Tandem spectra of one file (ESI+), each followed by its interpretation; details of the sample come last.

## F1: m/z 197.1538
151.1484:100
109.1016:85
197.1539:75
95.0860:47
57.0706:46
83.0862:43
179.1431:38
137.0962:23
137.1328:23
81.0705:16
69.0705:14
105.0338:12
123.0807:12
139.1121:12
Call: Ion C12H21O2+, likely [M+H]+ of C12H20O2; structure open. It comes off at 9.6 min.
Peaks: 57.0706 C4H9+ (C8H12O2 lost); 69.0705 C5H9+ (C7H12O2 lost); 81.0705 C6H9+ (C6H12O2 lost); 83.0862 C6H11+ (C6H10O2 lost); 95.0860 C7H11+ (C5H10O2 lost); 109.1016 C8H13+ (C4H8O2 lost); 123.0807 C8H11O+ (C4H10O lost); 137.0962 C9H13O+ (C3H8O lost); 137.1328 C10H17+ (C2H4O2 lost); 139.1121 C9H15O+ (C3H6O lost); 151.1484 C11H19+ (CH2O2 lost); 179.1431 C12H19O+ (H2O lost); 197.1539 C12H21O2+ (precursor)

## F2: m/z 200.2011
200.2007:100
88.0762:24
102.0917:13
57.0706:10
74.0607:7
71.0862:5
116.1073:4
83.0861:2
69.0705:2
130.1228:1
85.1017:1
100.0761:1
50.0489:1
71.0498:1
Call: Likely Dodecanamide, CCCCCCCCCCCC(N)=O or a close isomer (C12H25NO, [M+H]+). Class: Fatty Acyls. It comes off at 9.7 min.
Peaks: 57.0706 C4H9+ (C8H17NO lost); 69.0705 C5H9+ (C7H17NO lost); 71.0498 C4H7O+ (C8H19N lost); 71.0862 C5H11+ (C7H15NO lost); 74.0607 C3H8NO+ (C9H18 lost); 83.0861 C6H11+ (C6H15NO lost); 85.1017 C6H13+ (C6H13NO lost); 88.0762 C4H10NO+ (C8H16 lost); 100.0761 C5H10NO+ (C7H16 lost); 102.0917 C5H12NO+ (C7H14 lost); 116.1073 C6H14NO+ (C6H12 lost); 130.1228 C7H16NO+ (C5H10 lost); 200.2007 C12H26NO+ (precursor)
Structure candidates for C12H25NO [M+H]+, most likely first: 0.76 Dodecanamide, CCCCCCCCCCCC(N)=O; 0.24 something else

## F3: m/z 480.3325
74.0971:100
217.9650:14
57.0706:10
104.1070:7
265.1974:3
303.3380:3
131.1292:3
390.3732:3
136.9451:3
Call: Ion formula probably C27H46NO6+. Another ion of the same compound would help confirm this. It comes off at 9.7 min.
Peaks: 57.0706 C4H9+; 74.0971 C4H12N+; 104.1070 C5H14NO+

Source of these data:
Source given for the study: environmental samples
MS platform: Q Exactive HF
Preparation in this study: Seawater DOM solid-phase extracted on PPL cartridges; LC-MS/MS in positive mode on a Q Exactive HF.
Setting: ocean cast 43
Material: seawater dissolved organic matter
Method: LC-MS/MS positive mode, Q Exactive HF
Extract: PPL solid-phase extraction
Dataset: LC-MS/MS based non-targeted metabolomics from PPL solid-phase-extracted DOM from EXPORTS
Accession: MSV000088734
